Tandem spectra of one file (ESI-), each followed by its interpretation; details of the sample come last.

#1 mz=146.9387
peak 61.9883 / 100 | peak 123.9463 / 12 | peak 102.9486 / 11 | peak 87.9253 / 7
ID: Reads as inorganic or metal-containing ion. A better scan would help confirm this. Confidence 0.78. The spectrum may be mixed. Retention 11.1 min. Energy setting: 57.

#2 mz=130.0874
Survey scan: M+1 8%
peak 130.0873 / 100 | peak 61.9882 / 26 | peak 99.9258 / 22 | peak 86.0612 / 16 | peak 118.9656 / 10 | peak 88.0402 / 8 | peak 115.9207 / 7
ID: Composition C6H12NO2-; not identified further. Retention 11.1 min. Energy setting: 57.

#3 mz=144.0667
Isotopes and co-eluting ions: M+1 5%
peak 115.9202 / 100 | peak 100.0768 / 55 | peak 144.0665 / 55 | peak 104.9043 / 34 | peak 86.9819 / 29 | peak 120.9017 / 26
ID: Ion C6H10NO3-, likely [M-H]- of C6H11NO3; structure open. Retention 11.1 min. Energy setting: 57.

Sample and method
Study organism: Eggerthella lenta
Acquired on: Thermo Q Exactive HF hybrid Orbitrap
Run details: arg group: HR; sample: HR_2243_TP4i_2; material: Bacterial culture supernatant; strain: 2243; time: 56; chromatography: HILIC; ACQUITY UPLC BEH Amide (150 x 2.1mm,1.7um)
Dataset: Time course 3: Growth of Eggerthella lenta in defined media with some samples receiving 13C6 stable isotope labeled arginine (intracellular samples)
